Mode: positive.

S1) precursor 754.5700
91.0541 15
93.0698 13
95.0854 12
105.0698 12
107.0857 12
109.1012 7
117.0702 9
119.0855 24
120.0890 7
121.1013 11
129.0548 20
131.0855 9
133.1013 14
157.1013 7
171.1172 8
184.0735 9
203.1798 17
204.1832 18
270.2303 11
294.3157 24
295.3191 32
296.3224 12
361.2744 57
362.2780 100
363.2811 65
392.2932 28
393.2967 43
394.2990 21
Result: By mass alone: 171.1172 C13H15+, 157.1013 C12H13+, 133.1013 C10H13+, 131.0855 C10H11+, 129.0548 C6H9O3+, 121.1013 C9H13+, 119.0855 C9H11+, 117.0702 C9H9+, 109.1012 C8H13+, 107.0857 C8H11+, 105.0698 C8H9+, 95.0854 C7H11+, 93.0698 C7H9+, 91.0541 C7H7+. Elutes at 1313 s.

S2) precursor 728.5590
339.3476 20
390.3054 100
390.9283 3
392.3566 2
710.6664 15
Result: The ion is C41H79NO7P+. Class: Glycerophospholipids. This scan alone may not settle the call. Confidence 0.92. Elutes at 1315 s.

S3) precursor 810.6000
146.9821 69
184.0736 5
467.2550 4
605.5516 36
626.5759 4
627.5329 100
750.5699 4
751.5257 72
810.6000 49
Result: Tentative composition C44H86NNaO8P+. This scan alone may not settle the call. Confidence 0.80. Elutes at 1327 s.
Peak assignments: m/z 810.6000 precursor; m/z 751.5257 C41H77NaO8P+; m/z 467.2550 C23H41NaO6P+; m/z 146.9821 C2H5NaO4P+

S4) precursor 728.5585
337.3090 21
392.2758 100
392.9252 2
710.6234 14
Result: The ion is C41H79NO7P+. This scan alone may not settle the call. Elutes at 1329 s.

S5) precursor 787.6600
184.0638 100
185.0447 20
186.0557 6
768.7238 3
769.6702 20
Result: A weak lead: SM 40:2;O2, C45H89N2O6P, [M+H]+. The selected precursor is its M+2 isotope peak. Confidence 0.54. Elutes at 1333 s.

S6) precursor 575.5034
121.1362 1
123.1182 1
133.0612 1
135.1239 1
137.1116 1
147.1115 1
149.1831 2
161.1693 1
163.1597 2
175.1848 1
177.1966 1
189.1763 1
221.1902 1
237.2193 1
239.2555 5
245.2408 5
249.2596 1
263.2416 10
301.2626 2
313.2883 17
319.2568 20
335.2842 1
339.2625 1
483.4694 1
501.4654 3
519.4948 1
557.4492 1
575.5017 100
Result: Tentative composition C37H67O4+. This scan alone may not settle the call. Elutes at 1343 s.

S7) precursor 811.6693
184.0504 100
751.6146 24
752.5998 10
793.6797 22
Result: Likely the lipid SM 42:3;O2 (C47H91N2O6P, [M+H]+). This scan alone may not settle the call. Confidence 0.85. Elutes at 1344 s.
Peak assignments: m/z 752.5998 C44H83NO6P+; m/z 751.6146 C44H84N2O5P+

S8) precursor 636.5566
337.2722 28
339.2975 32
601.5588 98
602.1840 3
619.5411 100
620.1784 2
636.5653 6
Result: The ion is C39H74NO5+. This scan alone may not settle the call. Some main peaks are unassigned, so the spectrum may be mixed. Elutes at 1347 s.

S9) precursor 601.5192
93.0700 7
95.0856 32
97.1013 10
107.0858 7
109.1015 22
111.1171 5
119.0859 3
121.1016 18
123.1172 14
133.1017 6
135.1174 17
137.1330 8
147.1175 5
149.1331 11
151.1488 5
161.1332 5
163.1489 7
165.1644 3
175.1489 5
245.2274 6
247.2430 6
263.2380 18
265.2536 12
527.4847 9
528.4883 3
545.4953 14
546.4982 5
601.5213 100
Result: C39H69O4+; most likely C39H70O5 as [M+H-H2O]+. No structure assigned. Confidence 0.85. Elutes at 1347 s.
Peak assignments: m/z 601.5213 precursor; m/z 545.4953 C36H65O3+; m/z 527.4847 C36H63O2+; m/z 265.2536 C18H33O+; m/z 263.2380 C18H31O+; m/z 247.2430 C18H31+; m/z 245.2274 C18H29+; m/z 175.1489 C13H19+; m/z 165.1644 C12H21+; m/z 163.1489 C12H19+; m/z 161.1332 C12H17+; m/z 151.1488 C11H19+; m/z 149.1331 C11H17+; m/z 147.1175 C11H15+; m/z 137.1330 C10H17+; m/z 135.1174 C10H15+; m/z 133.1017 C10H13+; m/z 123.1172 C9H15+; m/z 121.1016 C9H13+; m/z 119.0859 C9H11+; m/z 111.1171 C8H15+; m/z 109.1015 C8H13+; m/z 107.0858 C8H11+; m/z 97.1013 C7H13+; m/z 95.0856 C7H11+; m/z 93.0700 C7H9+

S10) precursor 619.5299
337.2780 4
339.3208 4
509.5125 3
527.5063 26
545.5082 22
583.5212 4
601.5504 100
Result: Tentative composition C39H71O5+. This scan alone may not settle the call. Some main peaks are unassigned, so the spectrum may be mixed. Elutes at 1353 s.

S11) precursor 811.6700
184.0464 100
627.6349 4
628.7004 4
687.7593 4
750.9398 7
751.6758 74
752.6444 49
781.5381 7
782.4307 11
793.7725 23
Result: Tentative composition C47H92N2O6P+. This scan alone may not settle the call. Elutes at 1356 s.

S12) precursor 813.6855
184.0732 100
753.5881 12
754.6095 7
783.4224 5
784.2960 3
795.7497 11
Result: Likely the lipid SM 42:2;O2 (C47H93N2O6P, [M+H]+). Confidence 0.83. Elutes at 1359 s.
Peak assignments: m/z 754.6095 C44H85NO6P+; m/z 184.0732 C5H15NO4P+

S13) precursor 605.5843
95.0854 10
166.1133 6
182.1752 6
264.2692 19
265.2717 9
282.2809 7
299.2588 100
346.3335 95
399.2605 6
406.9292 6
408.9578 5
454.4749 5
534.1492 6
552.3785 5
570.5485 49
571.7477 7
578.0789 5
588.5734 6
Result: Likely inorganic or metal-containing ion. This scan alone may not settle the call. Confidence 0.78. Elutes at 1362 s.

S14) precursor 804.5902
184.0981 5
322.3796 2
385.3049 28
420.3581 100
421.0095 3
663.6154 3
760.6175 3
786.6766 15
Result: The ion is C47H83NO7P+. This scan alone may not settle the call. Confidence 0.98. Elutes at 1368 s.
Peak assignments: m/z 420.3581 C23H51NO3P+

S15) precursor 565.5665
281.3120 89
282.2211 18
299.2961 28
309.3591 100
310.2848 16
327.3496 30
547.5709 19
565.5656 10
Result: The ion is C36H73N2O2+. This scan alone may not settle the call. Some main peaks are unassigned, so the spectrum may be mixed. Elutes at 1371 s.

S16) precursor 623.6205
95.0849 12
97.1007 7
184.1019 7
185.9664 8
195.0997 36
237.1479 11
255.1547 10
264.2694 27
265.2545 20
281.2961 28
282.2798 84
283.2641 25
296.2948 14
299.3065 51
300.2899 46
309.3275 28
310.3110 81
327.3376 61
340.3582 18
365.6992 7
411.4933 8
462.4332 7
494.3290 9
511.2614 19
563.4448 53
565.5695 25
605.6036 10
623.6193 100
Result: Likely inorganic or metal-containing ion. This scan alone may not settle the call. Confidence 0.78. Elutes at 1374 s.

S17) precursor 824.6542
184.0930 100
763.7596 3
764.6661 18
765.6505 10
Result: Tentative composition C48H91NO7P+. This scan alone may not settle the call. Elutes at 1377 s.

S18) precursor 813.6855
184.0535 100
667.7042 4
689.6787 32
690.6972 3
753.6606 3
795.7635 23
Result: Tentative composition C47H94N2O6P+. This scan alone may not settle the call. Elutes at 1378 s.

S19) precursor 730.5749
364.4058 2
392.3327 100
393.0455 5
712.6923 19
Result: C41H81NO7P+; most likely C41H80NO7P as [M+H]+. No structure assigned. This scan alone may not settle the call. Confidence 0.74. Elutes at 1380 s.
Peak assignments: m/z 392.3327 C28H42N+

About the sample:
Organism or sample type: Homo sapiens
Instrument: LTQ Velos ETD
Sample: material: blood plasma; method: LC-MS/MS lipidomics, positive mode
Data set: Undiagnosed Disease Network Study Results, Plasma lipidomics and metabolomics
